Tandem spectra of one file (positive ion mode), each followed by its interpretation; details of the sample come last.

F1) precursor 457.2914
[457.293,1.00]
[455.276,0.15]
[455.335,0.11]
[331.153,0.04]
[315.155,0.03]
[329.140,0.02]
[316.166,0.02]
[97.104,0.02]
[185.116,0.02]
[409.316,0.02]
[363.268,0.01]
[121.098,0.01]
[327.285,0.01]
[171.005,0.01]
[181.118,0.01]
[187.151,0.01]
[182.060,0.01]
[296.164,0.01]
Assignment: Best ion formula, uncertain: C26H42NaO5+. This ion alone may not settle the call. Elutes at 450 s.

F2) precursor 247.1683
[124.086,1.00] <C6H10N3+ (C6H9N3 lost)>
[247.169,0.91] <precursor>
[189.113,0.29] <C10H13N4+ (C2H6N2 lost)>
[205.120,0.21] <C9H13N6+ (C3H6 lost)>
[165.121,0.18]
[146.068,0.18]
[140.084,0.07]
[124.120,0.05]
Assignment: Best ion formula, uncertain: C12H19N6+. This scan alone may not settle the call. Confidence 0.75. Elutes at 547 s.

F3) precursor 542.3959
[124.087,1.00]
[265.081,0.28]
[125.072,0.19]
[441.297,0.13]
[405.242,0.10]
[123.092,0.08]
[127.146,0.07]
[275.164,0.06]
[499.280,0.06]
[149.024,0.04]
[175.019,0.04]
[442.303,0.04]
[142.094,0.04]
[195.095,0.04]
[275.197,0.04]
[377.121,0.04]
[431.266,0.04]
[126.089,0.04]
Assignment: Low-mass fragments fit 125.072 C6H9N2O+, 123.092 C7H11N2+. Elutes at 522 s.

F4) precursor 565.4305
[283.262,1.00] <C18H35O2+>
[284.263,0.23]
[565.433,0.13] <precursor>
[101.060,0.08] <C5H9O2+>
[177.108,0.05]
[133.086,0.05] <C6H13O3+>
[166.086,0.04]
[117.091,0.03]
[415.349,0.03]
[82.036,0.03]
[89.965,0.03]
[139.072,0.03]
[563.297,0.03]
[181.123,0.03]
[156.140,0.03]
[451.295,0.02]
[218.137,0.02]
[429.080,0.02]
Assignment: Tentatively CCCCCCCCCCCCCCCC(=O)OCCOCCOCCOCCOCCOCCOCCO or a related isomer (C30H60O9, [M+H]+). Confidence 0.50. Elutes at 449 s.
Ranked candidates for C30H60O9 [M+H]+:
CCCCCCCCCCCCCCCC(=O)OCCOCCOCCOCCOCCOCCOCCO: 0.50
CCCCCCCCC(CCCCCC)C(=O)OCCOCCOCCOCCOCCOCCOCCO (in silico): 0.03
not listed: 0.47

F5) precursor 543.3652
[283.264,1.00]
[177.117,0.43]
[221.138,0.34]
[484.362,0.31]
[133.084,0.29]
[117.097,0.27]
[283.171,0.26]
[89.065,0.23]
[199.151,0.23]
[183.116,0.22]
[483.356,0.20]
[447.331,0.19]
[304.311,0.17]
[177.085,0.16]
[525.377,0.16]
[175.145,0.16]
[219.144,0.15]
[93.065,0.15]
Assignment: Best ion formula, uncertain: C33H51O6+. This spectrum alone may not be enough to confirm it. Some main peaks are unassigned, so the spectrum may be mixed. Elutes at 413 s.

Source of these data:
Species: Homo sapiens
Mass spectrometer: maXis
Preparation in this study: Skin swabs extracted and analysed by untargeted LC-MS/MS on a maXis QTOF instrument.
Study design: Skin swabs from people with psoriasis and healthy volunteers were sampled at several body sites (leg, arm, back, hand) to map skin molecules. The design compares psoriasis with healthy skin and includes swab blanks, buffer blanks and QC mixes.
Clinical group: psoriasis
Material: skin swab
Study: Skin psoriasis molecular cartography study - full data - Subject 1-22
Keywords: Skin, Psoriasis
